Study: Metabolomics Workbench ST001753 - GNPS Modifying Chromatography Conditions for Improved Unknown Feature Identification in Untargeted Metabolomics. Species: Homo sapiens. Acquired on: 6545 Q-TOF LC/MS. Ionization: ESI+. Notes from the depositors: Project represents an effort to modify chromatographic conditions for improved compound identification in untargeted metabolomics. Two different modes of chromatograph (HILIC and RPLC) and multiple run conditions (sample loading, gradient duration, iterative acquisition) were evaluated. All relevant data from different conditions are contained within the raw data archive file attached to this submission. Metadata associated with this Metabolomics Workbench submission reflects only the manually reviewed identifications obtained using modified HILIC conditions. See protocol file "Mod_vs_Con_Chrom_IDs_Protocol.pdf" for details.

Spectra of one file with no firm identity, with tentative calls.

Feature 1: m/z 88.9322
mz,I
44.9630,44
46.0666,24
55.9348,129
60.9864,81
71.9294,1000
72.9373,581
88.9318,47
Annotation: Likely inorganic or metal-containing ion. Confidence 0.80.

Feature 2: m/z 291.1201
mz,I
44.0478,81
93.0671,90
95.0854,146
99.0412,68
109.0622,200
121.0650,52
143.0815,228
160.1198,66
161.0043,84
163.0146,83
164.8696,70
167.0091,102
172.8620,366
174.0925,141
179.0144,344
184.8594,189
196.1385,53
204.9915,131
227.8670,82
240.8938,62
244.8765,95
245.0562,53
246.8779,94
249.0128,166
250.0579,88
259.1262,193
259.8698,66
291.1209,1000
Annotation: Low-mass fragments fit 143.0815 C6H11N2O2+, 121.0650 C8H9O+, 95.0854 C7H11+.

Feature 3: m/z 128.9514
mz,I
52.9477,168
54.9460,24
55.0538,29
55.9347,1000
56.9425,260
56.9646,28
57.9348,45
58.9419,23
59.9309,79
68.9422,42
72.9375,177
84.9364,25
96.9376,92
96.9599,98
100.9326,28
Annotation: Likely inorganic or metal-containing ion. Confidence 0.80.

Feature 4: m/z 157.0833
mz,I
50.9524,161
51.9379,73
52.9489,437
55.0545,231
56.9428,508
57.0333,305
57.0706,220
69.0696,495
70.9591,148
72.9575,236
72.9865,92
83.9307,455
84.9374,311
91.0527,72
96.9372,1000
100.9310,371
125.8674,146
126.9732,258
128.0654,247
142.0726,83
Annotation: Not annotated.

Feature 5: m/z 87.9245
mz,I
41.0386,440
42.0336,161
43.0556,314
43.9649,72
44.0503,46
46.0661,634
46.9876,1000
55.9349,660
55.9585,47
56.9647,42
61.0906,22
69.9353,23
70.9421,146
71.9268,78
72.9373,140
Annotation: No annotation.

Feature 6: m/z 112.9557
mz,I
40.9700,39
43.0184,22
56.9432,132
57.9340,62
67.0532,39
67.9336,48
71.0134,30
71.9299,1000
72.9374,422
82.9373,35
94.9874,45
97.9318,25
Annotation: Likely inorganic or metal-containing ion. Confidence 0.80.

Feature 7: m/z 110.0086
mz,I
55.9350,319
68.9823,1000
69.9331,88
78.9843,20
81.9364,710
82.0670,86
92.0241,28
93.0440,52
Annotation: Likely inorganic or metal-containing ion. Confidence 0.80.

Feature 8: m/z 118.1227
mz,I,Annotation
44.0501,183,C2H6N+ loss of C4H10O
45.0339,71,C2H5O+ loss of C4H11N
46.0651,27,
55.9344,21,
57.0565,21,
58.0656,731,C3H8N+ loss of C3H8O
59.0732,1000,
60.9852,22,
67.9358,25,
71.9298,47,
72.0809,264,C4H10N+ loss of C2H6O
72.9365,134,
74.0957,70,C4H12N+ loss of C2H4O
89.9362,37,
100.1119,197,C6H14N+ loss of H2O
102.0527,25,
118.1193,67,
Annotation: [M+H]+ of C6H15NO, probably N,N-Diethylethanolamine, CCN(CC)CCO. Confidence 0.79.
Possible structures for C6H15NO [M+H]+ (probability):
  N,N-Diethylethanolamine, CCN(CC)CCO (0.79)
  none of these (0.21)

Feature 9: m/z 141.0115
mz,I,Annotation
43.0176,28,
44.9794,237,CHS+ loss of C4H4N2O
54.0350,50,
55.0541,22,
55.9457,170,
56.9431,205,
67.9355,254,
68.9431,34,
69.0453,98,C3H5N2+ loss of C2OS
70.0286,257,C3H4NO+ loss of C2HNS
70.9410,30,
71.9910,60,C2H2NS+ loss of C3H3NO
73.0112,1000,C3H5S+ loss of C2N2O
77.0376,25,
84.9303,29,
86.0057,24,
96.9269,41,
98.9633,56,
99.9352,39,
108.9626,27,
113.0172,82,C4H5N2S+ loss of CO
114.0013,130,C4H4NOS+ loss of HCN
115.0544,28,
122.9523,73,
141.0107,439,C5H5N2OS+ (precursor)
Annotation: Tentative composition C5H5N2OS+. Confidence 0.51.

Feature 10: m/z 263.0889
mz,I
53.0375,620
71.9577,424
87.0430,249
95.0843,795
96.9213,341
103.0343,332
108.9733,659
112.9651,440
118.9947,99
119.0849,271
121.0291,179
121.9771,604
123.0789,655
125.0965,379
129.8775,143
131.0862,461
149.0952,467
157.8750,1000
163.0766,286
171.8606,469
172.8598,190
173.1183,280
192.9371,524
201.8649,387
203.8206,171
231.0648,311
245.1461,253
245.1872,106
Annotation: Low-mass fragments fit 119.0849 C9H11+.

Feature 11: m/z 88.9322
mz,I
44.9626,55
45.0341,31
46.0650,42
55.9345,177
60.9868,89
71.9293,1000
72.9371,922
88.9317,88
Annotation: Likely inorganic or metal-containing ion. Confidence 0.80.

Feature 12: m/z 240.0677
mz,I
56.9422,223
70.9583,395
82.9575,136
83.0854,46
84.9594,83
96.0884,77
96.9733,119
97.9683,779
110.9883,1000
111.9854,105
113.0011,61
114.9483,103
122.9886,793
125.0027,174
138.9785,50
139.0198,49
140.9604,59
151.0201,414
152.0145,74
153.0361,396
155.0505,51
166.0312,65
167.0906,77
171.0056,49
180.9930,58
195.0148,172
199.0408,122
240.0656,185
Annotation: Probably not a sample metabolite as such: iron adduct ion, FeC10H18NO2+. Confidence 0.81.

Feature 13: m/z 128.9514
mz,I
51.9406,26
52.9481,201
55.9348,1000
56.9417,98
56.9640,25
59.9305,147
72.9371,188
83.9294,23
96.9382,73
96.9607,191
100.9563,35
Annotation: Likely inorganic or metal-containing ion. Confidence 0.80.

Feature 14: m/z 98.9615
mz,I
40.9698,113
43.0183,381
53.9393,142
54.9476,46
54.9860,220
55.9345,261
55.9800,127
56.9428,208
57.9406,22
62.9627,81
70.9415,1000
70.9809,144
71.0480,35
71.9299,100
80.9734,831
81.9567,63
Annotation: Likely inorganic or metal-containing ion. Confidence 0.80.

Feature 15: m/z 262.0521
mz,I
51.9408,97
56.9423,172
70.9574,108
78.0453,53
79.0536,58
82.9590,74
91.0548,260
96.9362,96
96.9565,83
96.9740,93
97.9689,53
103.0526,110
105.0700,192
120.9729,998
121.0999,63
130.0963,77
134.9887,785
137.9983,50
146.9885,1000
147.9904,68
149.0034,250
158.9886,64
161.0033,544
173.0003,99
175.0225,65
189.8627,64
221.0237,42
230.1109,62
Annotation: Probably not a sample metabolite as such: iron adduct ion, FeC12H16NO2+. Confidence 0.82.

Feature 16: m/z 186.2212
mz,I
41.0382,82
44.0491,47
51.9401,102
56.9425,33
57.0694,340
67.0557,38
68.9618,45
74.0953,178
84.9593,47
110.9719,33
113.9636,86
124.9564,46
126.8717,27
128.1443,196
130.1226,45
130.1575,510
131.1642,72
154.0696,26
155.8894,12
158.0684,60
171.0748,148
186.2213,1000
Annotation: Tentative composition C12H28N+. The call may need more than this one scan.

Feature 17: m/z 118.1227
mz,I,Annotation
44.0502,422,C2H6N+ loss of C4H10O
45.0342,110,C2H5O+ loss of C4H11N
46.0653,26,
58.0654,822,C3H8N+ loss of C3H8O
59.0136,25,
59.0733,1000,
67.9348,62,
71.9295,104,
72.0809,186,C4H10N+ loss of C2H6O
72.9371,185,
73.9371,39,
74.0967,149,C4H12N+ loss of C2H4O
85.9386,45,
88.9319,22,
89.9385,49,
90.0899,29,
91.0538,43,
100.1120,113,C6H14N+ loss of H2O
118.1233,68,C6H16NO+ (precursor)
Annotation: [M+H]+ of C6H15NO, probably N,N-Diethylethanolamine, CCN(CC)CCO. Confidence 0.79.
Possible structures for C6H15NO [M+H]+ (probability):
  N,N-Diethylethanolamine, CCN(CC)CCO (0.79)
  none of these (0.21)

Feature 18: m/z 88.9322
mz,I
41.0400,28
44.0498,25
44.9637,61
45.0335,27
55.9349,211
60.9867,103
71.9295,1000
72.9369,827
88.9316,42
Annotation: Likely inorganic or metal-containing ion. Confidence 0.80.

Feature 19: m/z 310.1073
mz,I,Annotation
101.0231,20,
103.0536,215,C8H7+
119.0488,343,C8H7O+
120.0446,55,C7H6NO+
222.0909,152,C15H12NO+ loss of C3H4O3
250.0846,334,C16H12NO2+ loss of C2H4O2
292.0953,1000,C18H14NO3+ loss of H2O
293.0979,42,
310.1067,372,C18H16NO4+ (precursor)
Annotation: Tentatively O=C(O)CCc1nc(-c2ccc(O)cc2)c(-c2ccccc2)o1 (C18H15NO4, [M+H]+). Class: Azoles. Confidence 0.54.
Possible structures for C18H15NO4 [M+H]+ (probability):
  O=C(O)CCc1nc(-c2ccc(O)cc2)c(-c2ccccc2)o1 (0.54)
  O=C(O)CCc1nc(-c2ccccc2)c(-c2ccc(O)cc2)o1 (0.11)
  none of these (0.35)
